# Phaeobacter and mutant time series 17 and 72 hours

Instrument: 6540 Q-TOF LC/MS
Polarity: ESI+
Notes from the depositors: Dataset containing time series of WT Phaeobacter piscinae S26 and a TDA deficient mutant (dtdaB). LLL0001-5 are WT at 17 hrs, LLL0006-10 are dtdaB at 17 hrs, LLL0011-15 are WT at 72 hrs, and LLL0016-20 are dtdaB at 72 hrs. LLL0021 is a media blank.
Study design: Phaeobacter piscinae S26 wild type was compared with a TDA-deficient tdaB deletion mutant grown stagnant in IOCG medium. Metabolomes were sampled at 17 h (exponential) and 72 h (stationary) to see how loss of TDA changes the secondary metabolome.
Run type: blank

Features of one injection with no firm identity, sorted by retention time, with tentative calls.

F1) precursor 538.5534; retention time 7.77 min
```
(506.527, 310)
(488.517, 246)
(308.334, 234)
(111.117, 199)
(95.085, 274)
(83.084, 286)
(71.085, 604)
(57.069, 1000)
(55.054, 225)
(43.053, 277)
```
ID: Tentative composition C35H72NO2+.
Assigned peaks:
  506.527 C34H68NO+ (CH4O lost)
  488.517 C34H66N+ (CH6O2 lost)
  111.117 C8H15+
  95.085 C7H11+
  83.084 C6H11+
  71.085 C5H11+
  57.069 C4H9+
  55.054 C4H7+
  43.053 C3H7+

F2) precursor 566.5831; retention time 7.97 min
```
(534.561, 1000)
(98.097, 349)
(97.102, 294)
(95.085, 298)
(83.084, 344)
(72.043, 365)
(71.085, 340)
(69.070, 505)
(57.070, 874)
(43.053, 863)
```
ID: Neutral losses: CH4O to 534.561. Tentative formulas, best first: C37H76NO2+ 0.61. If C37H76NO2+: assigned ions: 534.561 C36H72NO+, 98.097 C6H12N+, 97.102 C7H13+, 95.085 C7H11+, 83.084 C6H11+, 72.043 C3H6NO+, 71.085 C5H11+, 69.070 C5H9+, 57.070 C4H9+, 43.053 C3H7+. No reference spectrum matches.

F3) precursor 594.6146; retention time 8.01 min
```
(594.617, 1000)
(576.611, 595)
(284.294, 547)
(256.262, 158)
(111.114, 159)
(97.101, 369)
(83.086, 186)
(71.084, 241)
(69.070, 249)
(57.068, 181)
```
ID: Fragments with one fitting formula: 97.101 C7H13+, 83.086 C6H11+, 69.070 C5H9+. No confident formula. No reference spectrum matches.

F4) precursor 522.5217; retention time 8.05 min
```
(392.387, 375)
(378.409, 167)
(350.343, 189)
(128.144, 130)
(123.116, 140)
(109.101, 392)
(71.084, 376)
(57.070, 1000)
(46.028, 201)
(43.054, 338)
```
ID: Tentative composition C34H68NO2+.
Assigned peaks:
  392.387 C26H50NO+ (C8H18O lost)
  378.409 C26H52N+ (C8H16O2 lost)
  350.343 C23H44NO+ (C11H24O lost)
  128.144 C8H18N+
  123.116 C9H15+
  109.101 C8H13+
  71.084 C5H11+
  57.070 C4H9+
  46.028 CH4NO+
  43.054 C3H7+

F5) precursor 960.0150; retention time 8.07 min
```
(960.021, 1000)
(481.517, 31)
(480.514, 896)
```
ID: C64H131N2O2+; most likely C32H65NO as [2M+H]+. No structure assigned. This ion alone may not settle the call.
Assigned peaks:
  960.021 C64H131N2O2+ (precursor)
  480.514 C32H66NO+

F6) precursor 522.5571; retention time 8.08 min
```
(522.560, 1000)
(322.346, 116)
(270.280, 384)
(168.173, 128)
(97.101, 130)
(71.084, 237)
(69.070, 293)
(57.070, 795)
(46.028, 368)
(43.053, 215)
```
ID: C35H72NO+; most likely C35H71NO as [M+H]+. No structure assigned. A better scan would help confirm this.
Assigned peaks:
  522.560 C35H72NO+ (precursor)
  322.346 C22H44N+
  270.280 C17H36NO+
  97.101 C7H13+
  69.070 C5H9+
  57.070 C4H9+
  46.028 CH4NO+
  43.053 C3H7+
Chance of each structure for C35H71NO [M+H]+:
  N-hexadecyl-N-octadecylformamide, CCCCCCCCCCCCCCCCCCN(C=O)CCCCCCCCCCCCCCCC: 17%
  N-octadecylheptadecanamide, CCCCCCCCCCCCCCCCCCNC(=O)CCCCCCCCCCCCCCCC: 3%
  something else: 80%

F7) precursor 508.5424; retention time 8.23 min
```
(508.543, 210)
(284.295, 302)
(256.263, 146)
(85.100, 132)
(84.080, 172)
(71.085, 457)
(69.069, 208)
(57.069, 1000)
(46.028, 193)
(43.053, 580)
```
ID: C34H70NO+; most likely C34H69NO as [M+H]+. No structure assigned.
Assigned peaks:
  508.543 C34H70NO+ (precursor)
  284.295 C18H38NO+
  256.263 C16H34NO+
  85.100 C6H13+
  84.080 C5H10N+
  71.085 C5H11+
  69.069 C5H9+
  57.069 C4H9+
  46.028 CH4NO+
  43.053 C3H7+

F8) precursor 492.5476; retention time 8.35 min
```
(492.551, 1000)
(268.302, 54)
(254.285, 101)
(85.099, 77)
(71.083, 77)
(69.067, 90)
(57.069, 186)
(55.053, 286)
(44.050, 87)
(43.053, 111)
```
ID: Tentative composition C34H70N+.
Assigned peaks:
  492.551 C34H70N+ (precursor)
  254.285 C17H36N+
  57.069 C4H9+
  55.053 C4H7+
  44.050 C2H6N+
  43.053 C3H7+

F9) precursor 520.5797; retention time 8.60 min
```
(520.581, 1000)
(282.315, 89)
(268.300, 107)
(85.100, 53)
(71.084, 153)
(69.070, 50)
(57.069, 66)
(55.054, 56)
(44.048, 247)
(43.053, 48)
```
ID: Tentative composition C36H74N+.

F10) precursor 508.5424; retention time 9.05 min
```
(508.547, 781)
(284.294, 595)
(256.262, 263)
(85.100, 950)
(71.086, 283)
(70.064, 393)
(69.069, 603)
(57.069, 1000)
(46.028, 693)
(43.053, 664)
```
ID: C34H70NO+; most likely C34H69NO as [M+H]+. No structure assigned.
Assigned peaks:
  508.547 C34H70NO+ (precursor)
  284.294 C18H38NO+
  256.262 C16H34NO+
  71.086 C5H11+
  70.064 C4H8N+
  69.069 C5H9+
  57.069 C4H9+
  46.028 CH4NO+
  43.053 C3H7+

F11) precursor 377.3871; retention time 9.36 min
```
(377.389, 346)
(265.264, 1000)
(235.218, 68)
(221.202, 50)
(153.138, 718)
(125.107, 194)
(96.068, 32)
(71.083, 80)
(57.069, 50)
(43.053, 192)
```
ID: C25H49N2+; most likely C25H49N2 as [M]+. No structure assigned. Likely class: Azoles.
Assigned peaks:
  377.389 C25H49N2+ (precursor)
  265.264 C17H33N2+ (C8H16 lost)
  235.218 C15H27N2+ (C10H22 lost)
  221.202 C14H25N2+ (C11H24 lost)
  153.138 C9H17N2+
  125.107 C7H13N2+
  57.069 C4H9+
  43.053 C3H7+
Chance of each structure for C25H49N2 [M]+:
  2-hexyl-1,3-dioctylimidazol-1-ium, CCCCCCCCn1cc[n+](CCCCCCCC)c1CCCCCC: 37%
  something else: 63%

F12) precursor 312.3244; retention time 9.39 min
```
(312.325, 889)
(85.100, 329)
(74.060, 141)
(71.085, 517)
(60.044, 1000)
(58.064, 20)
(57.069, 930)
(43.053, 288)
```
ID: Tentatively N-octadecylacetamide, CCCCCCCCCCCCCCCCCCNC(C)=O or a related isomer (C20H41NO, [M+H]+).
Assigned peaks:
  312.325 C20H42NO+ (precursor)
  85.100 C6H13+
  74.060 C3H8NO+
  71.085 C5H11+
  60.044 C2H6NO+
  57.069 C4H9+
  43.053 C3H7+
Chance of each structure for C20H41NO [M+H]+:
  N-octadecylacetamide, CCCCCCCCCCCCCCCCCCNC(C)=O: 67%
  something else: 33%

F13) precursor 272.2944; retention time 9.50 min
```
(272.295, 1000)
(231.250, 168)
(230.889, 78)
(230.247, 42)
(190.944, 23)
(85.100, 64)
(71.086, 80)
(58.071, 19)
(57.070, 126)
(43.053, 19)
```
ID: C17H38NO+; most likely C17H37NO as [M+H]+. No structure assigned. A better scan would help confirm this.
Assigned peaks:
  272.295 C17H38NO+ (precursor)
  230.247 C14H32NO+ (C3H6 lost)
  85.100 C6H13+ (C11H25NO lost)
  71.086 C5H11+
  57.070 C4H9+
  43.053 C3H7+
Chance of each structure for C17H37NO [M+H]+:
  CCCCCCCCCCCCCCCCCON (in silico): 10%
  N-heptadecylhydroxylamine, CCCCCCCCCCCCCCCCCNO: 10%
  N-heptadecan-2-ylhydroxylamine, CCCCCCCCCCCCCCCC(C)NO: 3%
  something else: 77%
